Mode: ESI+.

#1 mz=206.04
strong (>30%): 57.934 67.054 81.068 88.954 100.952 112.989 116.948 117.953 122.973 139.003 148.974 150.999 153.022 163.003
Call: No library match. No formula scored well. RT 993 s.

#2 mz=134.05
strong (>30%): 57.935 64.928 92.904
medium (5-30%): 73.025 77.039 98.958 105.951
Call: Reads as inorganic or metal-containing ion. Estimated probability 0.80. RT 993 s.

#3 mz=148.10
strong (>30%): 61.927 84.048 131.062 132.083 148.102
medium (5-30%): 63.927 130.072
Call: Reads as inorganic or metal-containing ion. This scan alone may not settle the call. Estimated probability 0.78. RT 993 s.

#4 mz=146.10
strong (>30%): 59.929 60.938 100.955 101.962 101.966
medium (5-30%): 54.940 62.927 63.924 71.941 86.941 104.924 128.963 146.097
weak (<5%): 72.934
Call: Reads as inorganic or metal-containing ion. Estimated probability 0.80. RT 993 s.

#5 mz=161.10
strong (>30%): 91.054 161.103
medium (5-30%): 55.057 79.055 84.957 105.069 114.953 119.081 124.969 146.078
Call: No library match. No formula scored well. The spectrum may be mixed. RT 993 s.

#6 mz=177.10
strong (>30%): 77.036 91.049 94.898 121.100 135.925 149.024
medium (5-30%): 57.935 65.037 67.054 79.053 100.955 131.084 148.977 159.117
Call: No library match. No formula scored well. By mass alone: 67.054 C5H7+. RT 993 s.

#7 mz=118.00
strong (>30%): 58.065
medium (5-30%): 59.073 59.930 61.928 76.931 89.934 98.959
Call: Reads as inorganic or metal-containing ion. This scan alone may not settle the call. Estimated probability 0.78. RT 993 s.

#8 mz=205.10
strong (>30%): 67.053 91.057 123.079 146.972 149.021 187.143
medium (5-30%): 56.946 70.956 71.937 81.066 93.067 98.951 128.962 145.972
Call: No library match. No formula scored well. RT 994 s.

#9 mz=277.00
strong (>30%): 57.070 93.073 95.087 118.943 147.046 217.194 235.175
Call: Reads as inorganic or metal-containing ion. This scan alone may not settle the call. Estimated probability 0.78. RT 994 s.

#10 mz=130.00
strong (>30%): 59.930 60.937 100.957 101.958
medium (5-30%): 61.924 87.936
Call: Reads as inorganic or metal-containing ion. Estimated probability 0.80. RT 994 s.

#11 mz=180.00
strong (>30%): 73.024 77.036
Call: Reads as inorganic or metal-containing ion. This scan alone may not settle the call. Estimated probability 0.78. RT 994 s.

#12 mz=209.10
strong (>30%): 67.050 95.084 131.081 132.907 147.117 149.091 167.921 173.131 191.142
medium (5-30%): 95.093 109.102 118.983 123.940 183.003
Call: Reads as inorganic or metal-containing ion. This scan alone may not settle the call. Estimated probability 0.78. RT 994 s.

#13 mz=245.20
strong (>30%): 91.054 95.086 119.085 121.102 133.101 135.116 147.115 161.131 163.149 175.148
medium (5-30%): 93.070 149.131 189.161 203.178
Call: Reads as inorganic or metal-containing ion. This scan alone may not settle the call. Estimated probability 0.78. RT 994 s.

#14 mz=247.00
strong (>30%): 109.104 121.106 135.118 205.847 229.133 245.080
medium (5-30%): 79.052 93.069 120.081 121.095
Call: Reads as inorganic or metal-containing ion. This scan alone may not settle the call. Estimated probability 0.78. RT 994 s.

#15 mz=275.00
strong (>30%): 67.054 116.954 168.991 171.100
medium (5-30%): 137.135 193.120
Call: Reads as inorganic or metal-containing ion. This scan alone may not settle the call. Estimated probability 0.78. RT 994 s.

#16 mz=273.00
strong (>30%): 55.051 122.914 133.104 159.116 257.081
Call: Reads as inorganic or metal-containing ion. This scan alone may not settle the call. Estimated probability 0.78. RT 994 s.

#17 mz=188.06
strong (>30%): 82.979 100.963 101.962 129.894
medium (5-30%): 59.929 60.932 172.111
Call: Reads as inorganic or metal-containing ion. This scan alone may not settle the call. Estimated probability 0.78. RT 995 s.

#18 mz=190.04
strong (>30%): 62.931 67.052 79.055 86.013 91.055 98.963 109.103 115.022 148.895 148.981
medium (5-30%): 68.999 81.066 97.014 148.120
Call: Reads as inorganic or metal-containing ion. This scan alone may not settle the call. Estimated probability 0.78. RT 995 s.

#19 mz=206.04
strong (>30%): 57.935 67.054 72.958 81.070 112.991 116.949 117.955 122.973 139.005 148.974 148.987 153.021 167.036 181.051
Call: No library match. No formula scored well. RT 995 s.

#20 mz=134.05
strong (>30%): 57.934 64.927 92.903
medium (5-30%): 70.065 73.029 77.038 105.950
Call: Reads as inorganic or metal-containing ion. Estimated probability 0.80. RT 995 s.

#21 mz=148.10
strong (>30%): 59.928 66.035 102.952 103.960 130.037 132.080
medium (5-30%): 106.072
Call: Reads as inorganic or metal-containing ion. This scan alone may not settle the call. Estimated probability 0.78. RT 995 s.

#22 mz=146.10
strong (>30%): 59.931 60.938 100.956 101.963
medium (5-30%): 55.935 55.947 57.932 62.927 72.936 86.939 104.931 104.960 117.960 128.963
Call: Reads as inorganic or metal-containing ion. Estimated probability 0.80. RT 996 s.

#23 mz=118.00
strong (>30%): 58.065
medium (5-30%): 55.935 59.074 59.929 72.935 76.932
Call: Reads as inorganic or metal-containing ion. This scan alone may not settle the call. Estimated probability 0.78. RT 996 s.

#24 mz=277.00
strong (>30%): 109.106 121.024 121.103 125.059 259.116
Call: Reads as inorganic or metal-containing ion. This scan alone may not settle the call. Estimated probability 0.78. RT 996 s.

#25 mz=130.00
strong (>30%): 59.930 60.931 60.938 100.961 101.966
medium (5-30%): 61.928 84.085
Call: Reads as inorganic or metal-containing ion. Estimated probability 0.80. RT 996 s.

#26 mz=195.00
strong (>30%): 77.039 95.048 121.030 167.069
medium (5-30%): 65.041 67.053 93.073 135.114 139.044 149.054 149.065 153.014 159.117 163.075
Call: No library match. No formula scored well. RT 997 s.

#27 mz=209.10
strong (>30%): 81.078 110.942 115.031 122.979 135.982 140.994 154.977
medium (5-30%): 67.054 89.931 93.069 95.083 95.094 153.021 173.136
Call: Reads as inorganic or metal-containing ion. This scan alone may not settle the call. Estimated probability 0.78. RT 997 s.

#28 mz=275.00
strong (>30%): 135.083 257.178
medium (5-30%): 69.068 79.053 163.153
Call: Reads as inorganic or metal-containing ion. This scan alone may not settle the call. Estimated probability 0.78. RT 997 s.

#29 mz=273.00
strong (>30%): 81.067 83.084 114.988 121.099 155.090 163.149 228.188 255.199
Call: Reads as inorganic or metal-containing ion. This scan alone may not settle the call. Estimated probability 0.78. RT 997 s.

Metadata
Organism or sample type: Mus musculus
Mass spectrometer: ABI Sciex 5600 TripleTOF
Sample metadata: genotype: Ahr heterozygous (Ahr+/-); treatment: none (chow diet); material: serum; chromatography: Reversed phase; ACQUITY UPLC BEH C18 (100 x 2.1mm,1.7um)
Project: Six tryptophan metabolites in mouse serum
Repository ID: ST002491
